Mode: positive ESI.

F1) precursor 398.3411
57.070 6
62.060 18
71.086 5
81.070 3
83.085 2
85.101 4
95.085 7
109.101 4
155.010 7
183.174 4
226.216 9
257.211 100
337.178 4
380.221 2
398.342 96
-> Low-mass fragments fit 95.085 C7H11+, 71.086 C5H11+, 62.060 C2H8NO+, 57.070 C4H9+. No formula scored well. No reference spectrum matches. RT = 5.0 min

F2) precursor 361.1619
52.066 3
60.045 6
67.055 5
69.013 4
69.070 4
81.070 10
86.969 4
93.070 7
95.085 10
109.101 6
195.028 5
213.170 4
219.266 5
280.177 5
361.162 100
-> Tentative composition C18H26NaO6+. RT = 5.1 min.
Annotated peaks: 67.055 C5H7+ | 69.070 C5H9+ | 81.070 C6H9+ | 86.969 NaO4+ | 93.070 C7H9+ | 95.085 C7H11+ | 109.101 C8H13+ | 361.162 C18H26NaO6+ (precursor)

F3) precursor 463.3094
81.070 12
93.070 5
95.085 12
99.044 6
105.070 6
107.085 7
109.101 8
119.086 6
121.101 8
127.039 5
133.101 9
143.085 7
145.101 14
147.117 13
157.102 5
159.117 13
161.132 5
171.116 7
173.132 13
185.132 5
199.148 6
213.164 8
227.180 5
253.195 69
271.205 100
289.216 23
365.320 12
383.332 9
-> Low-mass fragments fit 173.132 C13H17+, 171.116 C13H15+, 159.117 C12H15+, 157.102 C12H13+, 147.117 C11H15+, 145.101 C11H13+, 143.085 C11H11+, 133.101 C10H13+, 127.039 C6H7O3+, 121.101 C9H13+, 119.086 C9H11+, 109.101 C8H13+, 107.085 C8H11+, 105.070 C8H9+, 99.044 C5H7O2+, 95.085 C7H11+, 93.070 C7H9+, 81.070 C6H9+. No formula scored well. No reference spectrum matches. RT = 5.1 min

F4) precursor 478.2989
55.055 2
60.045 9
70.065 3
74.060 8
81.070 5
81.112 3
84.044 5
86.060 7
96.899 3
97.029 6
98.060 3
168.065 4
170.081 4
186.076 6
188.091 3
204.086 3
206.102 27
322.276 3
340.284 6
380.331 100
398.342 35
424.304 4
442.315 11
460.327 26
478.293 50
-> Mass differences fit SO3 to 398.342. Low-mass fragments fit 97.029 C5H5O2+, 86.060 C4H8NO+, 84.044 C4H6NO+, 74.060 C3H8NO+, 60.045 C2H6NO+. Ranked ion formulas (unconfirmed): C27H44NO4S+, score 0.38. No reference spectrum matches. RT = 5.3 min

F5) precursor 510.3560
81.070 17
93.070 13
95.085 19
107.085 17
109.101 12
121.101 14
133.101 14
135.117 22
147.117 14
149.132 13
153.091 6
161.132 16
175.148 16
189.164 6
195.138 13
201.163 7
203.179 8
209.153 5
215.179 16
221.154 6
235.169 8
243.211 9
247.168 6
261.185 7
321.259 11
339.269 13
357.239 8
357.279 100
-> Low-mass fragments fit 161.132 C12H17+, 149.132 C11H17+, 147.117 C11H15+, 135.117 C10H15+, 133.101 C10H13+, 121.101 C9H13+, 109.101 C8H13+, 107.085 C8H11+, 95.085 C7H11+, 93.070 C7H9+, 81.070 C6H9+. Ranked ion formulas (unconfirmed): C25H53NO7P+, score 0.44; C32H48NO4+, score 0.13. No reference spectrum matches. RT = 5.3 min

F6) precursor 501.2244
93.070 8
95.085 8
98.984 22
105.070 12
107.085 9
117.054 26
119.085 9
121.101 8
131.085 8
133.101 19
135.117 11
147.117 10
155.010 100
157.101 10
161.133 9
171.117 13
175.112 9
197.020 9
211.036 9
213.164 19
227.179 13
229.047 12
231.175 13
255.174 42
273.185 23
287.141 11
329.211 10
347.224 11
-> Low-mass fragments fit 171.117 C13H15+, 161.133 C12H17+, 157.101 C12H13+, 147.117 C11H15+, 135.117 C10H15+, 133.101 C10H13+, 131.085 C10H11+, 121.101 C9H13+, 119.085 C9H11+, 117.054 C5H9O3+, 107.085 C8H11+, 105.070 C8H9+, 95.085 C7H11+, 93.070 C7H9+. Ranked ion formulas (unconfirmed): C24H38O9P+, score 0.44; C29H34NaO6+, score 0.11. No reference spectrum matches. RT = 5.3 min

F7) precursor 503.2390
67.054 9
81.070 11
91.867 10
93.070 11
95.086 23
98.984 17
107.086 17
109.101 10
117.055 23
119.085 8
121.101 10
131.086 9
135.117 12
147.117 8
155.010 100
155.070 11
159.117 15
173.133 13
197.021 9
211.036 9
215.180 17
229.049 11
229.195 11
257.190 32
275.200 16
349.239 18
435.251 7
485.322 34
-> Low-mass fragments fit 173.133 C13H17+, 159.117 C12H15+, 155.070 C8H11O3+, 147.117 C11H15+, 135.117 C10H15+, 131.086 C10H11+, 121.101 C9H13+, 119.085 C9H11+, 117.055 C5H9O3+, 109.101 C8H13+, 107.086 C8H11+, 95.086 C7H11+, 93.070 C7H9+, 81.070 C6H9+, 67.054 C5H7+. No formula scored well. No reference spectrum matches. RT = 5.5 min

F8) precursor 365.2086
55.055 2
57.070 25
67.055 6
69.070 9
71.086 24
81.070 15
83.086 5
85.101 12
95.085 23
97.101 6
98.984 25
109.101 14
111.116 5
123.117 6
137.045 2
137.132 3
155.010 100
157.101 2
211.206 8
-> Tentative composition C17H34O6P+. RT = 5.5 min.
Annotated peaks: 57.070 C4H9+ | 67.055 C5H7+ | 69.070 C5H9+ | 71.086 C5H11+ | 81.070 C6H9+ | 83.086 C6H11+ | 85.101 C6H13+ | 95.085 C7H11+ | 97.101 C7H13+ | 98.984 H4O4P+ | 109.101 C8H13+ | 111.116 C8H15+ | 123.117 C9H15+ | 155.010 C3H8O5P+ | 211.206 C14H27O+

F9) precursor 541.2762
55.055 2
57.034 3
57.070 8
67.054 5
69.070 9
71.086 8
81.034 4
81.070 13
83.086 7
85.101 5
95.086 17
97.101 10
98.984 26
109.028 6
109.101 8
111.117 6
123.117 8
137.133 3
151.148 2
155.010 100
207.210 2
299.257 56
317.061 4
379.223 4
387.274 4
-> Tentatively the lipid LPI 15:0 (C24H47O12P, [M+H-H2O]+). RT = 5.6 min.
Annotated peaks: 57.070 C4H9+ | 67.054 C5H7+ | 69.070 C5H9+ | 71.086 C5H11+ | 81.034 C5H5O+ | 81.070 C6H9+ | 83.086 C6H11+ | 85.101 C6H13+ | 95.086 C7H11+ | 97.101 C7H13+ | 98.984 H4O4P+ | 109.028 C6H5O2+ | 109.101 C8H13+ | 111.117 C8H15+ | 123.117 C9H15+ | 155.010 C3H8O5P+ | 299.257 C18H35O3+

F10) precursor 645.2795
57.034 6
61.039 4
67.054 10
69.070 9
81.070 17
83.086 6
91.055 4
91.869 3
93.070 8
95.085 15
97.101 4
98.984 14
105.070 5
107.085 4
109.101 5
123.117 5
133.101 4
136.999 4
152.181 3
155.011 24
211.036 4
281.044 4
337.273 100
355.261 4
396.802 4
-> Low-mass fragments fit 105.070 C8H9+, 95.085 C7H11+, 93.070 C7H9+, 83.086 C6H11+, 81.070 C6H9+, 69.070 C5H9+, 67.054 C5H7+, 57.034 C3H5O+. No formula scored well. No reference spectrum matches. RT = 5.7 min

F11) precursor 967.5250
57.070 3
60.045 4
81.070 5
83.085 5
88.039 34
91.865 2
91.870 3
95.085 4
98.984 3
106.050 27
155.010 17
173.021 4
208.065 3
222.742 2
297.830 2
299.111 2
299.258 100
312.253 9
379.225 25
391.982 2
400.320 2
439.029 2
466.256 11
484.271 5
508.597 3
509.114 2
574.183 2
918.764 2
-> Tentatively the lipid LPS 15:0 (C21H42NO9P, [2M+H]+). Another ion of the same compound would help confirm this. RT = 5.7 min.
Annotated peaks: 60.045 C2H6NO+ | 81.070 C6H9+ | 83.085 C6H11+ | 88.039 C3H6NO2+ | 106.050 C3H8NO3+ | 155.010 C3H8O5P+ | 299.258 C18H35O3+ | 312.253 C18H34NO3+ | 379.225 C18H36O6P+ | 466.256 C21H41NO8P+ | 484.271 C28H38NO6+

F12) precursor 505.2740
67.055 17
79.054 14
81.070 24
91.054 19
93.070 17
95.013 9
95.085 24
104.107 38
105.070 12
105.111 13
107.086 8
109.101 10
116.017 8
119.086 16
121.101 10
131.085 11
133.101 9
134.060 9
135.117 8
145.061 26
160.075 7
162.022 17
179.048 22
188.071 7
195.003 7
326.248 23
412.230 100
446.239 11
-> Low-mass fragments fit 145.061 C5H9N2O3+, 135.117 C10H15+, 133.101 C10H13+, 131.085 C10H11+, 121.101 C9H13+, 119.086 C9H11+, 109.101 C8H13+, 107.086 C8H11+, 105.070 C8H9+, 104.107 C5H14NO+, 95.085 C7H11+, 95.013 C5H3O2+, 93.070 C7H9+, 91.054 C7H7+, 81.070 C6H9+, 79.054 C6H7+, 67.055 C5H7+. Possible markers: 104.107 (choline), 91.054 (benzyl or tropylium). No formula scored well. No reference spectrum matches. RT = 6.0 min

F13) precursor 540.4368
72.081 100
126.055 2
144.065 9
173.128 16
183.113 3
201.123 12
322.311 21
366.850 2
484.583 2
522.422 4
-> Tentative composition C30H58N3O5+. RT = 6.0 min.
Annotated peaks: 72.081 C4H10N+ | 144.065 C6H10NO3+ | 173.128 C8H17N2O2+ | 201.123 C9H17N2O3+ | 322.311 C21H40NO+

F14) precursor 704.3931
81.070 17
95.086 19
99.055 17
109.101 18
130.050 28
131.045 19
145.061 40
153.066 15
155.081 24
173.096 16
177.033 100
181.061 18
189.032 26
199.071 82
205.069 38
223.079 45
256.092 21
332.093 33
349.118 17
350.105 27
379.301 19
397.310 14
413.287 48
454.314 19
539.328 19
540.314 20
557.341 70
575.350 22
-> Mass differences fit C5H7NO3 to 575.350. Low-mass fragments fit 155.081 C7H11N2O2+, 153.066 C7H9N2O2+, 145.061 C5H9N2O3+, 130.050 C5H8NO3+, 109.101 C8H13+, 99.055 C4H7N2O+, 95.086 C7H11+, 81.070 C6H9+. No formula scored well. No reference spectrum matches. RT = 6.0 min

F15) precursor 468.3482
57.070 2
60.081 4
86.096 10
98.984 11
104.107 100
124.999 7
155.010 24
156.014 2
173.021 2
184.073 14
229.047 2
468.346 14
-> Low-mass fragments fit 104.107 C5H14NO+, 86.096 C5H12N+. Possible markers: 104.107 (choline). Ranked ion formulas (unconfirmed): C30H46NO3+, score 0.16. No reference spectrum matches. RT = 6.1 min

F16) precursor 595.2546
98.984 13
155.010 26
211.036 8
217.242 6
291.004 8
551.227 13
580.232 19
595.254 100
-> Tentative composition C25H48KO11S+. Another ion of the same compound would help confirm this. RT = 6.2 min.
Annotated peaks: 98.984 C2H4KO2+ | 155.010 C5H8KO3+ | 211.036 C8H12KO4+ | 595.254 C25H48KO11S+ (precursor)

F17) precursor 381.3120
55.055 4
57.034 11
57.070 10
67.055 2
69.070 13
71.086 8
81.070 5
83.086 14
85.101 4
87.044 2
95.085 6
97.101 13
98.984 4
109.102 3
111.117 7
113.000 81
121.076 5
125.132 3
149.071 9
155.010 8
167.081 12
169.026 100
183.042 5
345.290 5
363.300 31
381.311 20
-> Mass differences fit H2O to 363.300. Low-mass fragments fit 167.081 C8H11N2O2+, 111.117 C8H15+, 97.101 C7H13+, 95.085 C7H11+, 83.086 C6H11+, 81.070 C6H9+, 71.086 C5H11+, 69.070 C5H9+, 57.070 C4H9+, 57.034 C3H5O+. No formula scored well. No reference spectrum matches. RT = 6.3 min

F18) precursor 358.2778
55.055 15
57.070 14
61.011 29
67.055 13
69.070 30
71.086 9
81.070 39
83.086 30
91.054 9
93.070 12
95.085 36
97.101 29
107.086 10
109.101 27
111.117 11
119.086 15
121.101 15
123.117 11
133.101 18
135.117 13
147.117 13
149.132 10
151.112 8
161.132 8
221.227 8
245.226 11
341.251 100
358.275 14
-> Mass differences fit NH3 to 341.251. Ranked ion formulas (unconfirmed): C20H40NO2S+, score 0.89. The first would be C20H39NO2S as [M+H]+. Assuming C20H40NO2S+: fragments: 341.251 C20H37O2S+, 245.226 C18H29+, 221.227 C16H29+, 161.132 C12H17+, 151.112 C10H15O+, 149.132 C11H17+, 147.117 C11H15+, 135.117 C10H15+, 133.101 C10H13+, 123.117 C9H15+, 121.101 C9H13+, 119.086 C9H11+, 111.117 C8H15+, 109.101 C8H13+, 107.086 C8H11+, 97.101 C7H13+, 95.085 C7H11+, 93.070 C7H9+, 91.054 C7H7+, 83.086 C6H11+, 81.070 C6H9+, 71.086 C5H11+, 69.070 C5H9+, 67.055 C5H7+, 61.011 C2H5S+, 57.070 C4H9+, 55.055 C4H7+. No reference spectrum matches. RT = 6.4 min

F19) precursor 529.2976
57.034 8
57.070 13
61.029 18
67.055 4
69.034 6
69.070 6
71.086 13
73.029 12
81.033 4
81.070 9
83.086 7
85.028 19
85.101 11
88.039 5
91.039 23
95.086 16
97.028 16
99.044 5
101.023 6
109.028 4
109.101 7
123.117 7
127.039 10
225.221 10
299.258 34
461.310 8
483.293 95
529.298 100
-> Mass differences fit CH2O2 to 483.293. Low-mass fragments fit 127.039 C6H7O3+, 123.117 C9H15+, 109.101 C8H13+, 101.023 C4H5O3+, 99.044 C5H7O2+, 97.028 C5H5O2+, 95.086 C7H11+, 91.039 C3H7O3+, 85.101 C6H13+, 85.028 C4H5O2+, 83.086 C6H11+, 81.070 C6H9+, 73.029 C3H5O2+, 71.086 C5H11+, 69.070 C5H9+, 69.034 C4H5O+, 61.029 C2H5O2+, 57.070 C4H9+, 57.034 C3H5O+. Ranked ion formulas (unconfirmed): C31H45O5S+, score 0.33; C22H45N2O12+, score 0.20. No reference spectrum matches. RT = 6.8 min

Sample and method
Source given for the study: environmental samples
Instrument: Q Exactive
Study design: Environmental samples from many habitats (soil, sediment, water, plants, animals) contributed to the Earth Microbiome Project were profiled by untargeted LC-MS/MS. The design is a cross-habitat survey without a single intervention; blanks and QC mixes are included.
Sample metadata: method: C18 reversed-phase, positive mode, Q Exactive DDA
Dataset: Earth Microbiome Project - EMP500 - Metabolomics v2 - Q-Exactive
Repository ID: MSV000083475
